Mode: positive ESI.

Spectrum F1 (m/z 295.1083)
175.0782 ... 5 C8H15O2S+ (C6H4N2O lost)
231.1116 ... 100 C13H15N2O2+ (CH4OS lost)
247.1095 ... 7
249.1174 ... 26
249.1447 ... 3
277.0952 ... 5
295.1101 ... 53 C14H19N2O3S+ (precursor)
Call: Tentative composition C14H19N2O3S+. (p = 0.55). RT 675 s.

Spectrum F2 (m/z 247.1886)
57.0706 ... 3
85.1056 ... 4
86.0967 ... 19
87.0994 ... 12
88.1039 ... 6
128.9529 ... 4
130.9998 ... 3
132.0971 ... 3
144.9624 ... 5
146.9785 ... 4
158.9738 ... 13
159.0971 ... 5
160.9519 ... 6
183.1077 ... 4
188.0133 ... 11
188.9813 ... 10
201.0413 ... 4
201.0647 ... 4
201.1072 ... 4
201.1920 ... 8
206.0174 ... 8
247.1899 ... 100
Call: Low-mass fragments fit 86.0967 C5H12N+. Commonly read as 86.0967 (leucine or isoleucine immonium), though other structures fit. RT 643 s.

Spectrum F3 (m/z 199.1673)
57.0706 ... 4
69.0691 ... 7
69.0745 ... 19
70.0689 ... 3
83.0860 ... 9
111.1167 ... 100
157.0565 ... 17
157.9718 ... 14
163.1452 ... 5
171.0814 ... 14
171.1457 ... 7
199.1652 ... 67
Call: Low-mass fragments fit 111.1167 C8H15+, 69.0691 C5H9+. Tentative formulas, best first: C12H23O2+ 0.39. RT 673 s.

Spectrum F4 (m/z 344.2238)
89.0614 ... 8
133.0856 ... 14 C6H13O3+
177.1098 ... 11
185.1239 ... 9
185.1378 ... 6
199.9868 ... 4
202.0962 ... 5
212.9978 ... 5
225.0103 ... 5
225.9996 ... 3
281.0560 ... 4
283.1737 ... 100 C12H27O7+ (C2H7NO lost)
298.0492 ... 3
298.0808 ... 3
326.0925 ... 3
Call: [M+NH4]+ of C14H30O8; best candidate, uncertain: heptaethylene glycol, OCCOCCOCCOCCOCCOCCOCCO. (p = 0.58). RT 659 s.
Candidates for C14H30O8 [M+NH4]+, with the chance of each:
heptaethylene glycol, OCCOCCOCCOCCOCCOCCOCCO (0.58)
not listed (0.42)

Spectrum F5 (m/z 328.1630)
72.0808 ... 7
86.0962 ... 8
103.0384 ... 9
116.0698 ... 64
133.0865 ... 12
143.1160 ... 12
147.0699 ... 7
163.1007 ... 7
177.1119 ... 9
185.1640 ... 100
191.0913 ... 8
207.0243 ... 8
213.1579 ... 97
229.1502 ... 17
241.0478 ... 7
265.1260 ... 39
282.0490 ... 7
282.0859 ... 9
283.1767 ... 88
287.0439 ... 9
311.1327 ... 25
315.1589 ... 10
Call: Low-mass fragments fit 133.0865 C6H13O3+, 116.0698 C5H10NO2+, 103.0384 C4H7O3+, 86.0962 C5H12N+, 72.0808 C4H10N+. RT 671 s.

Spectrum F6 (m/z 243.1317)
86.0972 ... 9 C5H12N+ (C6H7NO4 lost)
129.0659 ... 10 C5H9N2O2+ (C6H10O2 lost)
185.0159 ... 6
185.1267 ... 100
197.0221 ... 5
197.1269 ... 73 C10H17N2O2+ (CH2O2 lost)
225.1218 ... 74 C11H17N2O3+ (H2O lost)
243.1321 ... 32 C11H19N2O4+ (precursor)
Call: Tentative composition C11H19N2O4+. The call may need more than this one scan. (p = 0.70). RT 654 s.

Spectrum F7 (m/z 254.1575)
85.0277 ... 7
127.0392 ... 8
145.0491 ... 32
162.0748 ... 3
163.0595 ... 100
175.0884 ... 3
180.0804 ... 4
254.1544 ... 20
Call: Unknown. RT 658 s.

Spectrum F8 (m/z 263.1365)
87.0415 ... 3
104.0541 ... 7
120.0781 ... 10
123.0445 ... 4 C7H7O2+ (C7H12N2O lost)
139.0406 ... 26
149.1320 ... 4 C11H17+ (C3H2N2O3 lost)
174.0234 ... 4
177.1033 ... 10
189.0982 ... 3
197.1325 ... 21
199.1287 ... 11
205.0970 ... 100 C11H13N2O2+ (C3H6O lost)
215.1362 ... 14
217.0821 ... 11
217.1049 ... 4
246.0867 ... 9
263.1403 ... 34 C14H19N2O3+ (precursor)
Call: Tentative composition C14H19N2O3+. (p = 0.59). RT 638 s.

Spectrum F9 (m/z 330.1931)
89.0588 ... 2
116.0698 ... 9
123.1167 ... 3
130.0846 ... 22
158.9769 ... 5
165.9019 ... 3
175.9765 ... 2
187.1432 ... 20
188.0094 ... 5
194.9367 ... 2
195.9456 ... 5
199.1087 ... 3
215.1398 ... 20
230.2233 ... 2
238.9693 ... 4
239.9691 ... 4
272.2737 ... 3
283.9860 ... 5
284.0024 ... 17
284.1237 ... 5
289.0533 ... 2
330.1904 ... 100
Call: Low-mass fragments fit 123.1167 C9H15+, 116.0698 C5H10NO2+, 89.0588 C4H9O2+. RT 639 s.

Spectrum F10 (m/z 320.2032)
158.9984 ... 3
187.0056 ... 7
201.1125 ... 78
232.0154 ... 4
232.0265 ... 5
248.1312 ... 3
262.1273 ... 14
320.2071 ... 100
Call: Tentative formulas, best first: C15H30NO6+ 0.51. Under C15H30NO6+: fragments: 262.1273 C11H20NO6+, 201.1125 C10H17O4+. RT 672 s.

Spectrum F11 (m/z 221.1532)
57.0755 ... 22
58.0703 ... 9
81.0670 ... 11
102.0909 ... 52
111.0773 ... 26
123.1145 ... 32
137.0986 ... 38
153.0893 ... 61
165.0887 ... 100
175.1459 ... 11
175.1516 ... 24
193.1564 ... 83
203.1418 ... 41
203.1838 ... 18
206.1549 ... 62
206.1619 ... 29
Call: Tentative composition C14H21O2+. This scan alone may not settle the call. RT 641 s.

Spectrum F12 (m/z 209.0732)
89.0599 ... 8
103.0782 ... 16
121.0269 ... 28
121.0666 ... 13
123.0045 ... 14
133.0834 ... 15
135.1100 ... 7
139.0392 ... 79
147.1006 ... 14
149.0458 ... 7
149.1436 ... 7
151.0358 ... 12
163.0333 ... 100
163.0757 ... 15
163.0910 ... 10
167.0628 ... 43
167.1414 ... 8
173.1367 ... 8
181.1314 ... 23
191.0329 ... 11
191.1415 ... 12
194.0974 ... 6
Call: Neutral losses: C2H2O to 167.0628, C2H6O to 163.0333. RT 640 s.

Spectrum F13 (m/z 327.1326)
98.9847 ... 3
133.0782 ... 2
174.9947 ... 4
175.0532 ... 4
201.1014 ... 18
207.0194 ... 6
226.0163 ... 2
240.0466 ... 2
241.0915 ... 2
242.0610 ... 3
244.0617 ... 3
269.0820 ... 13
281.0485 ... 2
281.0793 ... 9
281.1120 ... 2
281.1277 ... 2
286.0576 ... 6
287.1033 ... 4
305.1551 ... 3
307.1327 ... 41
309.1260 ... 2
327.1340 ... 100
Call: Tentative composition C18H19N2O4+. The call may need more than this one scan. RT 658 s.

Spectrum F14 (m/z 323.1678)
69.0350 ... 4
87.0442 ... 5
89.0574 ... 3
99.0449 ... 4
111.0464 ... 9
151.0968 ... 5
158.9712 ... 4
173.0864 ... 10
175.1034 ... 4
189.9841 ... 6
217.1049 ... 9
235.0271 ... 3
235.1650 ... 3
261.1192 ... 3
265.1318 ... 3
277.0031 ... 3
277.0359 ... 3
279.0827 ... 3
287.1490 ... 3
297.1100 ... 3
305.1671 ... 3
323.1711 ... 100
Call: Neutral losses: 2 H2O to 287.1490. Low-mass fragments fit 99.0449 C5H7O2+, 87.0442 C4H7O2+. RT 655 s.

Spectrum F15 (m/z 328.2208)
86.0972 ... 14 C5H12N+
116.0703 ... 51 C5H10NO2+
185.1628 ... 100
195.1179 ... 5
201.1004 ... 7
202.1056 ... 12
213.1582 ... 85 C11H21N2O2+ (C5H9NO2 lost)
215.1384 ... 9 C10H19N2O3+ (C6H11NO lost)
283.1774 ... 22 C15H25NO4+•
328.2210 ... 23 C16H30N3O4+ (precursor)
Call: C16H30N3O4+; most likely C16H29N3O4 as [M+H]+. No structure assigned. (p = 0.98). RT 652 s.

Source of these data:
Sample origin: Aspergillus sydowii
Mass spectrometer: TripleTOF 5600
Study design: Aspergillus sydowii was grown at optimal (1 M) and saturated (5.13 M) NaCl to study the metabolome under hypersaline stress. Culture supernatants were compared with their matching salt media controls without the fungus.
Preparation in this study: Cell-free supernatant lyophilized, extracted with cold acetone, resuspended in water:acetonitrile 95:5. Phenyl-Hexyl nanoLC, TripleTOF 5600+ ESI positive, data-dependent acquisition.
Time: 4 days
Strain: EXF-12860
Method: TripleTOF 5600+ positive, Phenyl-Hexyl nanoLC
Material: culture supernatant
Treatment: 5.13 M NaCl
Title: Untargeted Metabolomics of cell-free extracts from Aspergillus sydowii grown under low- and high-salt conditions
Tags: untargeted metabolomics, exometabolome, aspergillus
Repository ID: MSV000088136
